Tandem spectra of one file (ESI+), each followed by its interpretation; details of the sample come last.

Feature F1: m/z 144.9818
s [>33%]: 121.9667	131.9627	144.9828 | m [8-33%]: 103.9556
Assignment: Reads as inorganic or metal-containing ion. Confidence 0.80. It comes off at 9.1 min.

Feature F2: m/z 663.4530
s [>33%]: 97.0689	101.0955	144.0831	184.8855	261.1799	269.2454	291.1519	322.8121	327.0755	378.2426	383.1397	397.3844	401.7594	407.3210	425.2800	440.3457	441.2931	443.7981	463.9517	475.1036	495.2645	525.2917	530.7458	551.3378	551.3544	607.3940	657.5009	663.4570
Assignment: Ion formula C42H64O4P+; adduct and structure open. A better scan would help confirm this. Some main peaks are unassigned, so the spectrum may be mixed. It comes off at 9.1 min.

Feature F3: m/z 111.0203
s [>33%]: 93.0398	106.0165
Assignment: Tentative composition C2H8O3P+. A better scan would help confirm this. Some main peaks are unassigned, so the spectrum may be mixed. It comes off at 9.2 min.

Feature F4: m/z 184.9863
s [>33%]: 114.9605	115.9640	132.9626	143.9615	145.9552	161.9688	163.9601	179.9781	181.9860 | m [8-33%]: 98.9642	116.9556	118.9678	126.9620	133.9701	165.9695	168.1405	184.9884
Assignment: Reads as inorganic or metal-containing ion. A better scan would help confirm this. Confidence 0.75. It comes off at 9.2 min.

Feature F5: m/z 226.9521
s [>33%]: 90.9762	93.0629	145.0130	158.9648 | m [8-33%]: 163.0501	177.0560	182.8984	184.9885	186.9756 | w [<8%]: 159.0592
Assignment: Reads as inorganic or metal-containing ion. A better scan would help confirm this. Confidence 0.78. It comes off at 9.2 min.

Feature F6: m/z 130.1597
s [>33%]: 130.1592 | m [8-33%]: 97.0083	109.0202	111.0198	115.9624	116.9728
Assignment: Tentative composition C8H20N+. A better scan would help confirm this. It comes off at 9.2 min.

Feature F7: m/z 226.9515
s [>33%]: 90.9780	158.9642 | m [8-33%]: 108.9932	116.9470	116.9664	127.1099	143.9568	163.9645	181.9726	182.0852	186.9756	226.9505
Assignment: Reads as inorganic or metal-containing ion. Confidence 0.80. It comes off at 9.2 min.

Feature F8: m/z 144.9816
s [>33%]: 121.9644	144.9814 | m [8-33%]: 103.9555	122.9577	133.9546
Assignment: Reads as iron adduct ion (FeC3H7NO2+). A better scan would help confirm this. Confidence 0.93. It comes off at 9.2 min.

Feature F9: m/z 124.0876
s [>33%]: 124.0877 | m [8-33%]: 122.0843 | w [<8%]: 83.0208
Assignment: Ion formula C6H10N3+; adduct and structure open. A better scan would help confirm this. It comes off at 9.3 min.

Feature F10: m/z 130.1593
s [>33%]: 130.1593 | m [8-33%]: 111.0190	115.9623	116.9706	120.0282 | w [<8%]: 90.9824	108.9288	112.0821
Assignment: Tentative composition C8H20N+. It comes off at 9.4 min.

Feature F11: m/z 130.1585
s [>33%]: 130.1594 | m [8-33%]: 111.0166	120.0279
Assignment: Ion formula C8H20N+; adduct and structure open. It comes off at 9.4 min.

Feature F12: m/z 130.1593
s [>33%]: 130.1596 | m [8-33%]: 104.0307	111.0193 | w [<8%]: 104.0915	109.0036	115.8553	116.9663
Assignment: Tentative composition C8H20N+. It comes off at 9.4 min.

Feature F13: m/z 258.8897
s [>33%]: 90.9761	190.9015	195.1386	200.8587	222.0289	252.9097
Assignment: Reads as inorganic or metal-containing ion. A better scan would help confirm this. Confidence 0.78. It comes off at 9.4 min.

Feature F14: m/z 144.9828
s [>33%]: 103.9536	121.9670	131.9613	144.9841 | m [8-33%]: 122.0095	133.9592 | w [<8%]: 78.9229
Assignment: Reads as inorganic or metal-containing ion. Confidence 0.80. It comes off at 9.5 min.

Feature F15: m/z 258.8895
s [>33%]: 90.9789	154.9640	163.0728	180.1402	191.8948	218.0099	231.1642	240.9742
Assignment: Reads as inorganic or metal-containing ion. A better scan would help confirm this. Confidence 0.77. It comes off at 9.5 min.

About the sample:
Species: Homo sapiens
MS platform: maXis
Study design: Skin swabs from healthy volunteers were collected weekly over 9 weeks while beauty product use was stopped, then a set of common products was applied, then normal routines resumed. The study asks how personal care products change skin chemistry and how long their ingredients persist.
Sample metadata: material: skin swab, Foot; method: C18 positive ESI, maXis Q-TOF; clinical group: healthy; treatment: personal products resumed; time: week 9
Title: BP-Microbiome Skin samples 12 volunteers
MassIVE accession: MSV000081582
